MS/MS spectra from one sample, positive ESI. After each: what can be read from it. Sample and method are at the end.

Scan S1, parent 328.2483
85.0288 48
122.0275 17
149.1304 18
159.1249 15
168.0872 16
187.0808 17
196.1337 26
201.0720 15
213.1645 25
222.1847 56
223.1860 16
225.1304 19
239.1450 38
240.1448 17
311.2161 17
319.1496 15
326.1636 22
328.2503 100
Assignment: Best ion formula, uncertain: C18H34NO4+. Some main peaks are unassigned, so the spectrum may be mixed. Observed at 5.3 min.

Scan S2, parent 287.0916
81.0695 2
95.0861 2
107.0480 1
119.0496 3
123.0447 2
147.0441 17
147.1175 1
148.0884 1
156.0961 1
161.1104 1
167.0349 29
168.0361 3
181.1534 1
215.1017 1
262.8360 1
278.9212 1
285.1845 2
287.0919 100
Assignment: C16H15O5+; most likely C16H14O5 as [M+H]+. No structure assigned. This scan alone may not settle the call. Observed at 5.4 min.
Candidates for C16H14O5 [M+H]+, with the chance of each: Sakuranetin, COc1cc(O)c2c(c1)OC(c1ccc(O)cc1)CC2=O 0.18 | Poriol, Cc1c(O)cc2c(c1O)C(=O)CC(c1ccc(O)cc1)O2 0.05 | COc1cc(O)cc2c1OC(c1ccc(O)cc1)CC2=O 0.04 | COc1cc(O)cc2c1C(=O)CC(c1ccc(O)cc1)O2 0.04 | none of these 0.69
Annotated peaks: 81.0695 = C6H9+ | 119.0496 = C8H7O+ | 123.0447 = C7H7O2+ | 147.0441 = C9H7O2+ | 167.0349 = C8H7O4+ | 287.0919 = precursor

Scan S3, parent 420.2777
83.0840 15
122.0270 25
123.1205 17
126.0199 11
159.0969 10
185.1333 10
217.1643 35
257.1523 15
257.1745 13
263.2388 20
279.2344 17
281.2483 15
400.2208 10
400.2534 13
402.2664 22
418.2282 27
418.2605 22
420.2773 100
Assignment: Best ion formula, uncertain: C21H42NO5S+. This scan alone may not settle the call. Observed at 5.4 min.

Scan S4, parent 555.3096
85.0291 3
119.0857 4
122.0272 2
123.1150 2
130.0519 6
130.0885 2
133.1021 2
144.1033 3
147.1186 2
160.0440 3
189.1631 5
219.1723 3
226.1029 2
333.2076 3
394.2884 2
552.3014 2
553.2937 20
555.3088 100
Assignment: Low-mass fragments fit 119.0857 C9H11+. Observed at 5.4 min.

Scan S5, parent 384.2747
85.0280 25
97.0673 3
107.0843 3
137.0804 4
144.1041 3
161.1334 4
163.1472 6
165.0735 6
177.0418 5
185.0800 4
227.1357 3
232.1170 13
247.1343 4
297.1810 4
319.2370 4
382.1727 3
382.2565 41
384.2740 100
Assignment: Best ion formula, uncertain: C21H38NO5+. This scan alone may not settle the call. Observed at 5.3 min.

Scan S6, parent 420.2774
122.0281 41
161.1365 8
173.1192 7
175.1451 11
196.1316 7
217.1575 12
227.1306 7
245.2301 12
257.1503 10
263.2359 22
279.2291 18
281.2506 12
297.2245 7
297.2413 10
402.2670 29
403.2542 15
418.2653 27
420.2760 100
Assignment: Best ion formula, uncertain: C21H42NO5S+. This scan alone may not settle the call. Observed at 5.5 min.

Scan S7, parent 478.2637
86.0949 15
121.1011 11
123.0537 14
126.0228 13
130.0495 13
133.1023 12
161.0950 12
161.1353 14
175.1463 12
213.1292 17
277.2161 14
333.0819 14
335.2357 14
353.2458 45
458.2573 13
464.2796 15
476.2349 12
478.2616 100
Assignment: Best ion formula, uncertain: C26H40NO5S+. This scan alone may not settle the call. Observed at 5.3 min.

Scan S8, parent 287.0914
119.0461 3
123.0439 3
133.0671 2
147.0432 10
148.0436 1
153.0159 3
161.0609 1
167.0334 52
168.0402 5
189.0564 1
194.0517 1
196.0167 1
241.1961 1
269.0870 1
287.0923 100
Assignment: Tentatively Sakuranetin, COc1cc(O)c2c(c1)OC(c1ccc(O)cc1)CC2=O or a related isomer (C16H14O5, [M+H]+). This scan alone may not settle the call. Observed at 5.4 min.
Candidates for C16H14O5 [M+H]+, with the chance of each: Sakuranetin, COc1cc(O)c2c(c1)OC(c1ccc(O)cc1)CC2=O 0.23 | Poriol, Cc1c(O)cc2c(c1O)C(=O)CC(c1ccc(O)cc1)O2 0.04 | COc1cc(O)c2c(c1)C(=O)CC(c1ccc(O)cc1)O2 0.03 | COc1cc(O)cc2c1C(=O)CC(c1ccc(O)cc1)O2 0.03 | none of these 0.67
Annotated peaks: 123.0439 = C7H7O2+ | 147.0432 = C9H7O2+ | 167.0334 = C8H7O4+ | 287.0923 = precursor

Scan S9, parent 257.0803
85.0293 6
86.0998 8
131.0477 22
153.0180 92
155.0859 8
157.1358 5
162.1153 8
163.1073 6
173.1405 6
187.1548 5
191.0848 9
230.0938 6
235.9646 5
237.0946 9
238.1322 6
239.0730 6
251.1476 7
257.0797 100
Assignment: Best ion formula, uncertain: C15H13O4+. Observed at 5.4 min.
Candidates for C15H12O4 [M+H]+, with the chance of each: Pinocembrin, O=C1CC(c2ccccc2)Oc2cc(O)cc(O)c21 0.12 | none of these 0.88
Annotated peaks: 85.0293 = C4H5O2+ | 153.0180 = C7H5O4+ | 155.0859 = C12H11+ | 257.0797 = precursor

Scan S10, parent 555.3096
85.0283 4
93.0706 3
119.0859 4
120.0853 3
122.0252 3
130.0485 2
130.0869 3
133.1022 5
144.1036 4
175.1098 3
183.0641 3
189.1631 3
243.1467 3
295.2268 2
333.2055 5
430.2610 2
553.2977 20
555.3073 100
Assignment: Low-mass fragments fit 119.0859 C9H11+, 85.0283 C4H5O2+. Observed at 5.5 min.

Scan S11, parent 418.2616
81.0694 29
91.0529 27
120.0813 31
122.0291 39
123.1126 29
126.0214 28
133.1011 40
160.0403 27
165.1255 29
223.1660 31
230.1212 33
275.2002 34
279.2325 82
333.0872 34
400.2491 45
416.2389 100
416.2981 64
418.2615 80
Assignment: Best ion formula, uncertain: C21H40NO5S+. This scan alone may not settle the call. Observed at 5.3 min.

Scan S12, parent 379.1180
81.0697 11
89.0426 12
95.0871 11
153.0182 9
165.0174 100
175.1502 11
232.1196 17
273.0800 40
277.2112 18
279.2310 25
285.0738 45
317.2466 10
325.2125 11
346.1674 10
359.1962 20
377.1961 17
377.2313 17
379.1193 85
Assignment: Low-mass fragments fit 81.0697 C6H9+. Observed at 5.3 min.

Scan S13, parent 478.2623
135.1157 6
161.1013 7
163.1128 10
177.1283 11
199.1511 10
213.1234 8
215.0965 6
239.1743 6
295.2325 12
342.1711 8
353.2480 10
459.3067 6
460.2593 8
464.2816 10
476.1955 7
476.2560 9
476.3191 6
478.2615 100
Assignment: Ion formula C26H40NO5S+; adduct and structure open. This scan alone may not settle the call. Observed at 5.3 min.

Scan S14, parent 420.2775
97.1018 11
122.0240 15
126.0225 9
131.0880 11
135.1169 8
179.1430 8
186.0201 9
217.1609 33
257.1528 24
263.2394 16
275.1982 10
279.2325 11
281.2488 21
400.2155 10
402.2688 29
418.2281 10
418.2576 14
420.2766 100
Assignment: Best ion formula, uncertain: C21H42NO5S+. This scan alone may not settle the call. Observed at 5.4 min.

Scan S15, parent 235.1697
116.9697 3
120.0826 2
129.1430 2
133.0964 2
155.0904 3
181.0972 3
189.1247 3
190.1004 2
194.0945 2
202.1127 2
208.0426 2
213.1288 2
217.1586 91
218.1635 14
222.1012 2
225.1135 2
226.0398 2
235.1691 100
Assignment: Best ion formula, uncertain: C15H23O2+. Observed at 5.5 min.
Annotated peaks: 217.1586 = C15H21O+ (loss of H2O) | 235.1691 = precursor

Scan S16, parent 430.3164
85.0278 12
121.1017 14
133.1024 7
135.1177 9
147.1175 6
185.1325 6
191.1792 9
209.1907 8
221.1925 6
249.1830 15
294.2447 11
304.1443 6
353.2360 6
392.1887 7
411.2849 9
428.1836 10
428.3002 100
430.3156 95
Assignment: Ion formula C23H44NO6+; adduct and structure open. This scan alone may not settle the call. Observed at 5.4 min.

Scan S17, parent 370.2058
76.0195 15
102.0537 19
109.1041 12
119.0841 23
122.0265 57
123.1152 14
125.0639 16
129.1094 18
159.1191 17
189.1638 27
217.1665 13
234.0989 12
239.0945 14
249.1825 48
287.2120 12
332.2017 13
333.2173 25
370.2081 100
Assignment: Unassigned. Observed at 5.5 min.

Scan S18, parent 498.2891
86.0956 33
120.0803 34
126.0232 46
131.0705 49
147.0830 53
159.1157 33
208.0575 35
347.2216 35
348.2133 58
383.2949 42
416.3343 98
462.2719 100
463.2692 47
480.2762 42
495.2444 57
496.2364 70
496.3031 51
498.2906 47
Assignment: Low-mass fragments fit 131.0705 C6H11O3+. Observed at 5.3 min.

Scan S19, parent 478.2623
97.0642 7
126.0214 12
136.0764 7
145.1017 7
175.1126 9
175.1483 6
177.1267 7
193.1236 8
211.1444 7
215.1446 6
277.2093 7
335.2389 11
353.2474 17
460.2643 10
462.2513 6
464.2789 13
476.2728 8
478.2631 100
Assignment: Ion formula C26H40NO5S+; adduct and structure open. This scan alone may not settle the call. Observed at 5.2 min.

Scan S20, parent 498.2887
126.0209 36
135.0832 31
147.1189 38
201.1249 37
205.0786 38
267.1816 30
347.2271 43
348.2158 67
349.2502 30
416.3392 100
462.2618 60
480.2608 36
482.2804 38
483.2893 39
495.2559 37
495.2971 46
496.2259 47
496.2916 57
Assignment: Best ion formula, uncertain: C26H44NO6S+. This scan alone may not settle the call. Observed at 5.3 min.

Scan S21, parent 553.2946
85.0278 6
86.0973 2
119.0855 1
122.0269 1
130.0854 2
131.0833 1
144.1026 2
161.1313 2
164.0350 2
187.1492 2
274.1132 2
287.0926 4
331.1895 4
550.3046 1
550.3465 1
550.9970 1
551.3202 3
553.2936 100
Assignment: Low-mass fragments fit 119.0855 C9H11+. Observed at 5.2 min.

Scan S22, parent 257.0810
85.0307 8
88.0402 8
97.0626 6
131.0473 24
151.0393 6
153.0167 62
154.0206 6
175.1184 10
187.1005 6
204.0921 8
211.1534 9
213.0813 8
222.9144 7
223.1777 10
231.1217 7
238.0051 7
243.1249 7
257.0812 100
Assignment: Best ion formula, uncertain: C15H13O4+. Observed at 5.5 min.

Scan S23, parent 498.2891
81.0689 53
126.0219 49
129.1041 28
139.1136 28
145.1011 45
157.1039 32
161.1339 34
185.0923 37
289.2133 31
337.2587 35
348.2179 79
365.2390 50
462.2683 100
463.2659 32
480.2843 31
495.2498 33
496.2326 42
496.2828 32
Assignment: Best ion formula, uncertain: C26H44NO6S+. This scan alone may not settle the call. Observed at 5.3 min.

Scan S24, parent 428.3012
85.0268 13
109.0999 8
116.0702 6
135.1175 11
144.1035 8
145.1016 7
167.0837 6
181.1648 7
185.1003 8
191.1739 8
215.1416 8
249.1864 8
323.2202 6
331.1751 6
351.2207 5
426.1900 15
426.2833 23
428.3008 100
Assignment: Best ion formula, uncertain: C23H42NO6+. This scan alone may not settle the call. Observed at 5.4 min.

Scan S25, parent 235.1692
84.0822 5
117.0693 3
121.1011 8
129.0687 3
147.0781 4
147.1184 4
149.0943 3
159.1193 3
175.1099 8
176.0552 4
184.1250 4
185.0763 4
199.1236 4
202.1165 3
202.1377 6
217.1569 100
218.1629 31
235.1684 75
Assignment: C15H23O2+; most likely C15H22O2 as [M+H]+. No structure assigned. Observed at 5.4 min.

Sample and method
Organism: Mus musculus
Mass spectrometer: maXis
Health: NASH, obesity, HCC, ABX
Extract: ethanol-water (9:1)
Antibiotics: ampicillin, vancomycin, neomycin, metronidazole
Material: feces
Treatment: high-fat diet
Time: 11 months
Method: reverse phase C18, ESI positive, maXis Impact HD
Strain: C57Bl/6
Title: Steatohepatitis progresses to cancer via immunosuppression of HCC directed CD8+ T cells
